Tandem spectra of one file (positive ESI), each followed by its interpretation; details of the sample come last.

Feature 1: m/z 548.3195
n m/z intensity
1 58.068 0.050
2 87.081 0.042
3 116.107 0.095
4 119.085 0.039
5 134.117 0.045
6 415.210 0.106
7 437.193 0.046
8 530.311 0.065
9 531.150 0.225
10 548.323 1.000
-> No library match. Formula: undetermined. Precursor loses H2O to 530.311. By mass alone: 134.117 C6H16NO2+, 119.085 C9H11+, 87.081 C5H11O+. Eluted at 0.6 min.

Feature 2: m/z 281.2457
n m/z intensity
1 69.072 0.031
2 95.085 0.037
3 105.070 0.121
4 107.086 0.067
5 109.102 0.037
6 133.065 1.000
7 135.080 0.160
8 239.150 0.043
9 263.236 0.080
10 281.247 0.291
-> Tentative composition C18H33O2+. This scan alone may not settle the call. Eluted at 0.9 min.

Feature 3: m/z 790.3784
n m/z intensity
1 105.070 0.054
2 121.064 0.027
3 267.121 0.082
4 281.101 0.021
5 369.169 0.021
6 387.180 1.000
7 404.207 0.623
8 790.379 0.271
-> C44H56NO12+; most likely C22H26O6 as [2M+NH4]+. No structure assigned. This ion alone may not settle the call. Eluted at 0.5 min.
Peak assignments: m/z 790.379 precursor | m/z 404.207 C22H30NO6+ | m/z 387.180 C22H27O6+ | m/z 267.121 C14H19O5+ | m/z 105.070 C8H9+

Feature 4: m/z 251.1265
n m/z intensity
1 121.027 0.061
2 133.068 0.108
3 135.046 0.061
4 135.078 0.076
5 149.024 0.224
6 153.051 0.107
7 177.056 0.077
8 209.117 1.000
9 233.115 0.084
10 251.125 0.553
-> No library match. Ranked ion formulas (unconfirmed): C14H19O4+ 0.78. The first would be C14H18O4 as [M+H]+. Under C14H19O4+: main product ions: 209.117 C12H17O3+, 149.024 C8H5O3+. Eluted at 0.5 min.

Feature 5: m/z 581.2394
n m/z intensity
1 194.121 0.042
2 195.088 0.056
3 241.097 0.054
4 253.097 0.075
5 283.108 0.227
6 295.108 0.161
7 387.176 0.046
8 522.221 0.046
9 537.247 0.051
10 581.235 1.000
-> Tentative composition C33H33N4O6+. This scan alone may not settle the call. Eluted at 0.5 min.
Peak assignments: m/z 581.235 precursor | m/z 537.247 C32H33N4O4+ (CO2 lost) | m/z 387.176 C29H23O+ | m/z 295.108 C17H15N2O3+ | m/z 283.108 C16H15N2O3+ | m/z 253.097 C15H13N2O2+ | m/z 241.097 C14H13N2O2+ | m/z 195.088 C8H11N4O2+

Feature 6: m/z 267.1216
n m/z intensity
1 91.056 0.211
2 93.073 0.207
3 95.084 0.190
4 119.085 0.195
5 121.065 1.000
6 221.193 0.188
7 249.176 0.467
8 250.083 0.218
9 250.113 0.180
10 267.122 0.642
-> Tentative composition C14H19O5+. Eluted at 0.5 min.

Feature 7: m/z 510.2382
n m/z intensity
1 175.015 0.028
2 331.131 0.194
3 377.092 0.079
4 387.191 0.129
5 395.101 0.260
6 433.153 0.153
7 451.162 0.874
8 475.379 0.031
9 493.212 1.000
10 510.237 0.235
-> C22H42NO8P2+; most likely C22H38O8P2 as [M+NH4]+. No structure assigned. This scan alone may not settle the call. Eluted at 0.8 min.
Peak assignments: m/z 510.237 precursor | m/z 493.212 C22H39O8P2+ (NH3 lost) | m/z 451.162 C19H33O8P2+ (C3H9N lost) | m/z 433.153 C19H31O7P2+ (C3H11NO lost) | m/z 395.101 C15H25O8P2+

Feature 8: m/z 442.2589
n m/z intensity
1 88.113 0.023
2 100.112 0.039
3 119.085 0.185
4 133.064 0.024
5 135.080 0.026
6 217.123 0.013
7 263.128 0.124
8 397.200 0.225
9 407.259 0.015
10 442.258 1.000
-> Tentative composition C26H36NO5+. Eluted at 0.9 min.
Peak assignments: m/z 442.258 precursor | m/z 397.200 C24H29O5+ (C2H7N lost) | m/z 263.128 C15H19O4+ | m/z 217.123 C14H17O2+ | m/z 135.080 C9H11O+ | m/z 133.064 C9H9O+ | m/z 119.085 C9H11+ | m/z 100.112 C6H14N+

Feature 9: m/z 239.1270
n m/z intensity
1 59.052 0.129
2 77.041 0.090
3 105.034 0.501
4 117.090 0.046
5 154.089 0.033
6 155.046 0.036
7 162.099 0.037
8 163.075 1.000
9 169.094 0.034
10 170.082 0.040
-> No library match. Ranked ion formulas (unconfirmed): C13H19O4+ 0.65. The first would be C13H18O4 as [M+H]+. Under C13H19O4+: fragments: 163.075 C10H11O2+, 117.090 C6H13O2+, 105.034 C7H5O+. Eluted at 0.5 min.

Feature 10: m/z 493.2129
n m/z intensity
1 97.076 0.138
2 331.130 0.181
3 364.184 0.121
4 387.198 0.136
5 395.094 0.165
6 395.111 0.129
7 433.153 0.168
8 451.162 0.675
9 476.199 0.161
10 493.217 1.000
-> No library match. Formula: undetermined. By mass alone: 97.076 C5H9N2+. Eluted at 0.9 min.

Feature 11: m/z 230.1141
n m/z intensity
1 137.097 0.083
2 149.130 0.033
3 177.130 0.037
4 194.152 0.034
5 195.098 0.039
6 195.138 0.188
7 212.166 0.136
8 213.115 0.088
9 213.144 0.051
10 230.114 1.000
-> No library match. Formula: undetermined. By mass alone: 137.097 C9H13O+. Eluted at 0.4 min.

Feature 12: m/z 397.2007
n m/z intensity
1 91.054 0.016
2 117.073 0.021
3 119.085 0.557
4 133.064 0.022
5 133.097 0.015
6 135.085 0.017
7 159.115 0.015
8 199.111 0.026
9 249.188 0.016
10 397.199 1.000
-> Composition C24H29O5+; not identified further. This scan alone may not settle the call. Eluted at 0.6 min.
Peak assignments: m/z 397.199 precursor | m/z 199.111 C14H15O+ | m/z 133.064 C9H9O+ | m/z 119.085 C9H11+

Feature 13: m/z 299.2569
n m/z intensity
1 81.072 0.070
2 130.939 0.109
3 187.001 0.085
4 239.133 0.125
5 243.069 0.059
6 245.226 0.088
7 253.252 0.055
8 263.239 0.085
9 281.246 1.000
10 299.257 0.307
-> Composition C18H35O3+; not identified further. This scan alone may not settle the call. Eluted at 0.9 min.
Possible structures for C18H34O3 [M+H]+ (probability): 0.25 FA 18:1+1O, CCCCCCCCC1OC1CCCCCCCC(=O)O | 0.16 10-Oxooctadecanoic acid, CCCCCCCCC(=O)CCCCCCCCC(=O)O | 0.03 4-Oxooctadecanoic acid, CCCCCCCCCCCCCCC(=O)CCC(=O)O | 0.56 none of these
Peak assignments: m/z 299.257 precursor | m/z 281.246 C18H33O2+ (H2O lost) | m/z 253.252 C17H33O+ (CH2O2 lost) | m/z 245.226 C18H29+ (3 H2O lost)

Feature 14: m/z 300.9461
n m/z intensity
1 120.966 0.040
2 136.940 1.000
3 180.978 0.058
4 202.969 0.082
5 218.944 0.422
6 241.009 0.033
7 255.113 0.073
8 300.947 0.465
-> Reads as inorganic or metal-containing ion. Eluted at 0.4 min.

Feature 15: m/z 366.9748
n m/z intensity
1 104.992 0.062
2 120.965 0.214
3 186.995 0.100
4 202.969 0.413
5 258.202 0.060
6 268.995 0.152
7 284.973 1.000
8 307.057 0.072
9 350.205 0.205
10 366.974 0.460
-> Reads as inorganic or metal-containing ion. Eluted at 0.4 min.

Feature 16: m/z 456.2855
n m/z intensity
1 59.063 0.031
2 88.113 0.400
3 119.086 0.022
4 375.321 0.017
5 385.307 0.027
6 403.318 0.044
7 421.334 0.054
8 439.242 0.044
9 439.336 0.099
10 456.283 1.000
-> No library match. Formula: undetermined. By mass alone: 119.086 C9H11+, 88.113 C5H14N+. Eluted at 0.8 min.

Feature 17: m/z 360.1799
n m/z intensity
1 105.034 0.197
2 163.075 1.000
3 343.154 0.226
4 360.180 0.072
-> Tentatively Di(propylene glycol) dibenzoate, CC(COCC(C)OC(=O)c1ccccc1)OC(=O)c1ccccc1 or a related isomer (C20H22O5, [M+NH4]+). Eluted at 0.9 min.
Possible structures for C20H22O5 [M+NH4]+ (probability): 0.40 Di(propylene glycol) dibenzoate, CC(COCC(C)OC(=O)c1ccccc1)OC(=O)c1ccccc1 | 0.08 3-(3-benzoyloxypropoxy)propyl benzoate, O=C(OCCCOCCCOC(=O)c1ccccc1)c1ccccc1 | 0.04 2-(2-benzoyloxypropoxy)propyl benzoate, CC(COC(=O)c1ccccc1)OCC(C)OC(=O)c1ccccc1 | 0.03 2-(1-benzoyloxypropan-2-yloxy)propyl benzoate, CC(COC(=O)c1ccccc1)OC(C)COC(=O)c1ccccc1 | 0.45 none of these
Peak assignments: m/z 360.180 precursor | m/z 343.154 C20H23O5+ (NH3 lost) | m/z 163.075 C10H11O2+ | m/z 105.034 C7H5O+

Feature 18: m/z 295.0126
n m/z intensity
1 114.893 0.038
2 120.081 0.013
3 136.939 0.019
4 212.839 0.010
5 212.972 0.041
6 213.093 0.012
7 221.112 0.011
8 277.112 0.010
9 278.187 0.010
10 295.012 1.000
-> Reads as inorganic or metal-containing ion. This scan alone may not settle the call. Eluted at 0.4 min.

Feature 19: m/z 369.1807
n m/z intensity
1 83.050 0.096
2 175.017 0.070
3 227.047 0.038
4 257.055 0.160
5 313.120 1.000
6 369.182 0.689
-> Tentative composition C21H25N2O4+. Eluted at 0.8 min.
Peak assignments: m/z 369.182 precursor | m/z 313.120 C17H17N2O4+ (C4H8 lost) | m/z 257.055 C13H9N2O4+ | m/z 83.050 C5H7O+

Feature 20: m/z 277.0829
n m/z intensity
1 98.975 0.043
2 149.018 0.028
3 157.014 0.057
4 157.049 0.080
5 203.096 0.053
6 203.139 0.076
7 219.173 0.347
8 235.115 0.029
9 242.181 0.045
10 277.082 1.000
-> Tentative composition C16H14NaO3+. This ion alone may not settle the call. Eluted at 0.5 min.

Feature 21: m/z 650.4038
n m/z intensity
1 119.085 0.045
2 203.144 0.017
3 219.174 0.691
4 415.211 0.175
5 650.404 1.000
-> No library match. Ranked ion formulas (unconfirmed): C39H56NO7+ 0.29. By mass alone: 119.085 C9H11+. Eluted at 0.5 min.

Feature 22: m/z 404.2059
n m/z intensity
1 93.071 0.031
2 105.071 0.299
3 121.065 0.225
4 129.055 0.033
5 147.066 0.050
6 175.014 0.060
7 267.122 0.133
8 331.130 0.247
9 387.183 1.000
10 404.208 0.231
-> Tentative composition C22H30NO6+. Eluted at 0.6 min.

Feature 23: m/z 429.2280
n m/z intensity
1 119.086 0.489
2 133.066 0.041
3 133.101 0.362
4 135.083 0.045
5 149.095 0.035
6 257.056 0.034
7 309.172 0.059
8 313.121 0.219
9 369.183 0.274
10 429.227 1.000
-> C25H33O6+; most likely C25H32O6 as [M+H]+. No structure assigned. Eluted at 0.8 min.
Possible structures for C25H32O6 [M+H]+ (probability): 0.12 Cc1ccc(C2OC3COC(c4ccc(C(C)C)cc4)OC3C(C(O)CO)O2)cc1C | 0.06 Cc1ccc(C2OCC3OC(c4ccc(C(C)C)cc4)OC(C(O)CO)C3O2)cc1C | 0.82 none of these
Peak assignments: m/z 429.227 precursor | m/z 313.121 C22H17O2+ | m/z 133.101 C10H13+ | m/z 119.086 C9H11+

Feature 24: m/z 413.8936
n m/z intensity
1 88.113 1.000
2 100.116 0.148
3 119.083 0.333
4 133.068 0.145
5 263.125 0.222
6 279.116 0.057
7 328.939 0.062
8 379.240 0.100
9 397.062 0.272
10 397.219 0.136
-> Reads as inorganic or metal-containing ion. This scan alone may not settle the call. Eluted at 0.6 min.

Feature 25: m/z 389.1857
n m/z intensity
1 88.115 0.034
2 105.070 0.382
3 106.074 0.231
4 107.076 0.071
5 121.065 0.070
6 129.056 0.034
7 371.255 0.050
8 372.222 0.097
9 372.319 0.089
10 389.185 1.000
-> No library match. Formula: undetermined. By mass alone: 121.065 C8H9O+, 105.070 C8H9+. Eluted at 0.5 min.

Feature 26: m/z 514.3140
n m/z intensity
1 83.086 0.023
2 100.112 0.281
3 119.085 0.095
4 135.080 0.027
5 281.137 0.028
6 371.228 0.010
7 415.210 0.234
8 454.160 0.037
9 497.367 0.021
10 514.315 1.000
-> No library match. Ranked ion formulas (unconfirmed): C30H44NO6+ 0.41. By mass alone: 119.085 C9H11+, 100.112 C6H14N+, 83.086 C6H11+. Eluted at 0.8 min.

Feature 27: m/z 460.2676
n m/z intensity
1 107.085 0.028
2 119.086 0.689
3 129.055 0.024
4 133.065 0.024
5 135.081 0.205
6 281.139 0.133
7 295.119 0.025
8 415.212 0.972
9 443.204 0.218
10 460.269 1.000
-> Tentative composition C26H38NO6+. Eluted at 0.8 min.
Peak assignments: m/z 460.269 precursor | m/z 415.212 C24H31O6+ (C2H7N lost) | m/z 281.139 C15H21O5+ | m/z 135.081 C9H11O+ | m/z 119.086 C9H11+

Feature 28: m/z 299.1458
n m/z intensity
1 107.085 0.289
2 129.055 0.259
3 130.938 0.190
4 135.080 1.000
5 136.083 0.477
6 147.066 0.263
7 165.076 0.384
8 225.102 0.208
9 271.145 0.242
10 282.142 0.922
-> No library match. Formula: undetermined. By mass alone: 107.085 C8H11+. Eluted at 0.4 min.

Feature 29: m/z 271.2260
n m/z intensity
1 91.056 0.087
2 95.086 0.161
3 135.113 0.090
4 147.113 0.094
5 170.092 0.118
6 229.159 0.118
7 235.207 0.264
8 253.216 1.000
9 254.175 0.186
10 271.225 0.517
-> C16H31O3+; most likely C16H30O3 as [M+H]+. No structure assigned. This scan alone may not settle the call. Eluted at 0.7 min.
Possible structures for C16H30O3 [M+H]+ (probability): 0.08 8-Oxohexadecanoic acid, CCCCCCCCC(=O)CCCCCCC(=O)O | 0.05 4-keto palmitic acid, CCCCCCCCCCCCC(=O)CCC(=O)O | 0.03 9-Oxohexadecanoic acid, CCCCCCCC(=O)CCCCCCCC(=O)O | 0.84 none of these
Peak assignments: m/z 271.225 precursor | m/z 253.216 C16H29O2+ (H2O lost) | m/z 95.086 C7H11+

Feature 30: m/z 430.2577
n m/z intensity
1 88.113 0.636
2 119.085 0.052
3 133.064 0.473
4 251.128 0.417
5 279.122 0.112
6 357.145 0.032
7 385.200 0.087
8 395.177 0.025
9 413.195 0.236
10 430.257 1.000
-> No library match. Formula: undetermined. Precursor loses C2H7N to 385.200. By mass alone: 119.085 C9H11+. Eluted at 1.0 min.

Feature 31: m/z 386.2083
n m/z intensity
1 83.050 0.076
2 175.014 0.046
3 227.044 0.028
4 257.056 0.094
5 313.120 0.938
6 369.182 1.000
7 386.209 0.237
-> Tentative composition C19H33NO5P+. Eluted at 0.8 min.
Peak assignments: m/z 386.209 precursor | m/z 369.182 C19H30O5P+ (NH3 lost) | m/z 313.120 C15H22O5P+ (C4H11N lost) | m/z 257.056 C11H14O5P+ | m/z 83.050 C5H7O+

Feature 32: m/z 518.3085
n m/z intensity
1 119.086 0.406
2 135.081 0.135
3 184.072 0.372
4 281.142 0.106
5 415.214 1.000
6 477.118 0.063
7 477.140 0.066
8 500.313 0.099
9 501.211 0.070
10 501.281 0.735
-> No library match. Ranked ion formulas (unconfirmed): C29H44NO7+ 0.46. Precursor loses NH3 to 501.281. By mass alone: 135.081 C9H11O+, 119.086 C9H11+. Eluted at 0.9 min.

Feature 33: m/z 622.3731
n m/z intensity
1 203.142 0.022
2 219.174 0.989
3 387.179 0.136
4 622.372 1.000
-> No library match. Ranked ion formulas (unconfirmed): C37H52NO7+ 0.40; C38H56NO2S2+ 0.09. Eluted at 0.5 min.

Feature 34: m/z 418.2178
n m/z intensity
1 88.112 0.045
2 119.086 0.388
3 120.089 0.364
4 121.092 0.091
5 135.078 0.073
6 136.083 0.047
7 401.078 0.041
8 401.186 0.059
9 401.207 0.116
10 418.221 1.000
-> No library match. Formula: undetermined. By mass alone: 119.086 C9H11+, 88.112 C5H14N+. Eluted at 0.5 min.

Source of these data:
Sample origin: Homo sapiens
Study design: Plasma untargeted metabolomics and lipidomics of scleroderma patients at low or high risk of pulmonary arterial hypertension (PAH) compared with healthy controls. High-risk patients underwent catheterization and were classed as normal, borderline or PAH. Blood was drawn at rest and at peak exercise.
Material: plasma
Treatment: peak exercise
Method: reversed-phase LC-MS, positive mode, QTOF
Clinical group: scleroderma with PAH
Title: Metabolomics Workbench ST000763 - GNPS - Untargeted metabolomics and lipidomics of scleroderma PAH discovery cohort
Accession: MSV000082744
